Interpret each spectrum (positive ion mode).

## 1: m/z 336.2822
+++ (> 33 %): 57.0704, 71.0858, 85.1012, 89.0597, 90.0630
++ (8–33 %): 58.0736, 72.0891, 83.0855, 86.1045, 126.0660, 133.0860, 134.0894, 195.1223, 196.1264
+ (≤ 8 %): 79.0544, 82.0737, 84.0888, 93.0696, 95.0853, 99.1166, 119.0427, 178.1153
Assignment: Tentatively 2-[2-[2-(2-decoxyethoxy)ethoxy]ethoxy]ethanol, CCCCCCCCCCOCCOCCOCCOCCO or a related isomer (C18H38O5, [M+H]+). Likely class: Organooxygen compounds. The selected precursor is its M+1 isotope peak. (p = 0.61). RT 364 s.

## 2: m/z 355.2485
+++ (> 33 %): 83.0856 [C6H11+], 95.0855 [C7H11+], 97.1010 [C7H13+], 111.0805 [C7H11O+], 125.0959 [C8H13O+], 151.1117 [C10H15O+], 175.0965 [C8H15O4+], 263.2002 [C17H27O2+ (C3H8O3 lost)], 281.2108 [C17H29O3+ (C3H6O2 lost)]
++ (8–33 %): 55.0547 [C4H7+], 67.0544 [C5H7+], 71.0857 [C5H11+], 86.0600, 93.0698 [C7H9+], 107.0853 [C8H11+], 109.1011 [C8H13+], 119.0853 [C9H11+], 137.0961 [C9H13O+], 139.0755 [C8H11O2+], 145.1010 [C11H13+], 189.1116 [C9H17O4+], 355.2473 [C20H35O5+ (precursor)]
Assignment: Likely formula C20H34O5 ([M+H]+, ion C20H35O5+). (p = 0.79). RT 317 s.

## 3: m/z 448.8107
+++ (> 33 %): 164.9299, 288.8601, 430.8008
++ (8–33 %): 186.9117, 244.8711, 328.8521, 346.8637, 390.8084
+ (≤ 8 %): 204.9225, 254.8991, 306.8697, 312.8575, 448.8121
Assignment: Reads as inorganic or metal-containing ion. (p = 0.80). RT 21 s.

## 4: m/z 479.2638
+++ (> 33 %): 167.0702 [C9H11O3+]
++ (8–33 %): 105.0699 [C8H9+], 187.0518, 251.1640 [C15H23O3+]
+ (≤ 8 %): 81.0700, 93.0698, 95.0854, 125.0960, 181.0857, 237.1485, 243.1143, 291.1926
Assignment: Likely formula C26H38O8 ([M+H]+, ion C26H39O8+). (p = 0.70). RT 342 s.

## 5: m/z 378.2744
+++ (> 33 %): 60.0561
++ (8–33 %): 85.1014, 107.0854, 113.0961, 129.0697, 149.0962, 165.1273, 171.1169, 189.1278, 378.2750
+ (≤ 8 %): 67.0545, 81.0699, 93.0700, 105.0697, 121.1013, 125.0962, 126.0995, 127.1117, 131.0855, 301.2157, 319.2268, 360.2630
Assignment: Ranked ion formulas (unconfirmed): C21H36N3O3+ (score 0.90, explains 97%). The first would be C21H35N3O3 as [M+H]+. Under C21H36N3O3+: main product ions: 319.2268 C20H31O3+, 301.2157 C20H29O2+, 189.1278 C13H17O+, 171.1169 C13H15+, 165.1273 C11H17O+, 149.0962 C10H13O+, 131.0855 C10H11+, 129.0697 C10H9+, 127.1117 C8H15O+, 125.0962 C8H13O+, 121.1013 C9H13+, 113.0961 C7H13O+, 107.0854 C8H11+, 105.0697 C8H9+, 93.0700 C7H9+, 85.1014 C6H13+, 81.0699 C6H9+, 67.0545 C5H7+. RT 292 s.

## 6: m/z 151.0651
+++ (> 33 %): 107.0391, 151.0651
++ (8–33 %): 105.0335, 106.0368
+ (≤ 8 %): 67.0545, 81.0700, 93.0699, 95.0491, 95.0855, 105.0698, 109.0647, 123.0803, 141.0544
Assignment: No annotation. RT 207 s.

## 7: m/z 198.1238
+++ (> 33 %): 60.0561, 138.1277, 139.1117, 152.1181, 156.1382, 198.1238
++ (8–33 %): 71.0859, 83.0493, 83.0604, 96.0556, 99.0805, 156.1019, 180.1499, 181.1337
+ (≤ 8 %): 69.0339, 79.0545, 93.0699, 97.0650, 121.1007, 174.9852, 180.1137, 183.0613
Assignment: Likely formula C9H15N3O2 ([M+H]+, ion C9H16N3O2+). RT 118 s.

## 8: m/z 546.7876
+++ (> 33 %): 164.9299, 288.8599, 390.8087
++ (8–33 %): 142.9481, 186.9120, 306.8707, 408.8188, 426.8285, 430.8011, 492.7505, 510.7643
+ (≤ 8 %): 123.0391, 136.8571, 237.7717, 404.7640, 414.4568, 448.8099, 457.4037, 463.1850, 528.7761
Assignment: Reads as inorganic or metal-containing ion. (p = 0.80). RT 22 s.

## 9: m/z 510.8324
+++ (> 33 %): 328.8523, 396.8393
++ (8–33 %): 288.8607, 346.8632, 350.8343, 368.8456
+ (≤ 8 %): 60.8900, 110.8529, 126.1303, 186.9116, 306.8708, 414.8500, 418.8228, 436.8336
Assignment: Reads as inorganic or metal-containing ion. (p = 0.65). RT 20 s.

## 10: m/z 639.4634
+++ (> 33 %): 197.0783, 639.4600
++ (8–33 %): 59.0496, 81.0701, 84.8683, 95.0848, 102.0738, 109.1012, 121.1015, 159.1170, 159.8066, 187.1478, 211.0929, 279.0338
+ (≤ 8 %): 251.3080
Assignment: By mass alone: 159.1170 C12H15+, 121.1015 C9H13+, 109.1012 C8H13+, 81.0701 C6H9+, 59.0496 C3H7O+. RT 496 s.

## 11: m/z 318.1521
+++ (> 33 %): 192.0476 [C10H10NOS+]
++ (8–33 %): 206.0636 [C11H12NOS+], 318.1476
+ (≤ 8 %): 91.0540, 131.0728, 131.0825, 132.0803, 164.0529 [C9H10NS+], 180.0475 [C9H10NOS+], 194.0634 [C10H12NOS+], 256.2616, 258.1853, 300.2013
Assignment: Best ion formula, uncertain: C18H24NO2S+. (p = 0.70). RT 309 s.

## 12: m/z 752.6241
+++ (> 33 %): 227.2004 [C14H27O2+]
++ (8–33 %): 57.0703 [C4H9+], 71.0858 [C5H11+]
+ (≤ 8 %): 60.4502, 67.8253, 79.3798, 165.4615
Assignment: [M+NH4]+ of C41H82O10; probably CCCCCCCCCCCCCOCCOCCOCCOCCOCCOCCOCCOCCOC(=O)CCCCCCCCCCC or a near isomer. (p = 0.79). RT 595 s.
Ranked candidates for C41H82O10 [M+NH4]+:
CCCCCCCCCCCCCOCCOCCOCCOCCOCCOCCOCCOCCOC(=O)CCCCCCCCCCC 79%
other 21%

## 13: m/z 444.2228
+++ (> 33 %): 163.0753 [C10H11O2+]
++ (8–33 %): 89.0597 [C4H9O2+], 105.0335 [C7H5O+], 149.0597 [C9H9O2+]
+ (≤ 8 %): 59.0495 [C3H7O+], 60.0561, 71.0496, 93.0697, 95.0853 [C7H11+], 99.0438 [C5H7O2+], 101.0229, 107.0857, 109.1014 [C8H13+], 113.0596, 123.0805, 133.0759, 145.0496 [C6H9O4+], 159.0653, 165.1272, 207.1367, 247.1174 [C11H19O6+], 409.2606
Assignment: Likely formula C21H30O9 ([M+NH4]+, ion C21H34NO9+). This scan alone may not settle the call. (p = 0.79). RT 291 s.

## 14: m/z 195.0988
+++ (> 33 %): 178.0722 [C7H8N5O+ (NH3 lost)]
++ (8–33 %): 89.0596, 136.0488, 153.0770 [C6H9N4O+ (CH2N2 lost)], 195.0988 [C7H11N6O+ (precursor)]
+ (≤ 8 %): 58.0655, 111.0552, 133.0856, 135.0436, 135.0803, 136.0616 [C5H6N5+ (C2H5NO lost)], 137.0457, 172.9521, 190.9624
Assignment: Likely formula C7H10N6O ([M+H]+, ion C7H11N6O+). (p = 0.75). RT 34 s.

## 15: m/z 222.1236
+++ (> 33 %): 204.1132 [C11H14N3O+ (H2O lost)], 222.1247 [C11H16N3O2+ (precursor)]
++ (8–33 %): 152.1062 [C9H14NO+ (C2H2N2O lost)], 162.1023 [C9H12N3+ (C2H4O2 lost)]
+ (≤ 8 %): 61.0344, 63.0299, 76.0973, 100.0504 [C3H6N3O+], 134.0965 [C9H12N+ (C2H4N2O2 lost)], 136.0868 [C7H10N3+ (C4H6O2 lost)], 142.8677
Assignment: Likely formula C11H15N3O2 ([M+H]+, ion C11H16N3O2+). (p = 0.84). RT 42 s.

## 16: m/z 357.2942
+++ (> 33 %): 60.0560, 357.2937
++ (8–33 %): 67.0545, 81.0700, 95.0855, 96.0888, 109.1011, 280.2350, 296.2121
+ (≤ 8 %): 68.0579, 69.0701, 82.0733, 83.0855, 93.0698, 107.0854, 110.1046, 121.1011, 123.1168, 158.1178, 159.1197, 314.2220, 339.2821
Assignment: Best ion formula, uncertain: C19H38N3O3+. The selected precursor is its M+1 isotope peak. (p = 0.65). RT 297 s.

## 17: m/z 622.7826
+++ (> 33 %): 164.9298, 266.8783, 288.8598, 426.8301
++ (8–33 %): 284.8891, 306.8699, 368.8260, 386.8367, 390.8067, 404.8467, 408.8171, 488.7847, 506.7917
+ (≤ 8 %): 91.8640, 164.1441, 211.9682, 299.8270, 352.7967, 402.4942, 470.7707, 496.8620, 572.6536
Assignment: Reads as inorganic or metal-containing ion. (p = 0.80). RT 24 s.

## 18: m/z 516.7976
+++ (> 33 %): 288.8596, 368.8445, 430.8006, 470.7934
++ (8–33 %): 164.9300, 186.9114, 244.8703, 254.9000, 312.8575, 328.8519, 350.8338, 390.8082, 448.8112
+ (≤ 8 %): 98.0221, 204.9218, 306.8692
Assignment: Reads as inorganic or metal-containing ion. (p = 0.65). RT 20 s.

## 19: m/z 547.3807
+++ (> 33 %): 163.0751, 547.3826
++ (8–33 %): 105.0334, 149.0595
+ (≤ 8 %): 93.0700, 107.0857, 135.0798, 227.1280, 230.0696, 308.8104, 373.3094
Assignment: By mass alone: 107.0857 C8H11+, 93.0700 C7H9+. Ranked ion formulas (unconfirmed): C33H55O4S+ (score 0.18, explains 88%); C27H56NaO9+ (score 0.12, explains 94%). RT 388 s.

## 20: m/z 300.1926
+++ (> 33 %): 60.0561, 86.0713 [C3H8N3+], 183.1016 [C10H15O3+], 300.1916 [C14H26N3O4+ (precursor)]
++ (8–33 %): 165.0910 [C10H13O2+], 268.1662 [C13H22N3O3+ (CH4O lost)], 282.1809 [C14H24N3O3+ (H2O lost)]
+ (≤ 8 %): 86.9509, 99.0442 [C5H7O2+], 101.0596 [C5H9O2+], 109.1003 [C8H13+], 110.8498, 125.0598, 223.1326 [C13H19O3+ (CH7N3O lost)], 226.1444 [C12H20NO3+ (C2H6N2O lost)], 264.1710 [C14H22N3O2+ (2 H2O lost)]
Assignment: Best ion formula, uncertain: C14H26N3O4+. (p = 0.51). RT 142 s.

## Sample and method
Source given for the study: environmental samples
Instrument: Q Exactive
Study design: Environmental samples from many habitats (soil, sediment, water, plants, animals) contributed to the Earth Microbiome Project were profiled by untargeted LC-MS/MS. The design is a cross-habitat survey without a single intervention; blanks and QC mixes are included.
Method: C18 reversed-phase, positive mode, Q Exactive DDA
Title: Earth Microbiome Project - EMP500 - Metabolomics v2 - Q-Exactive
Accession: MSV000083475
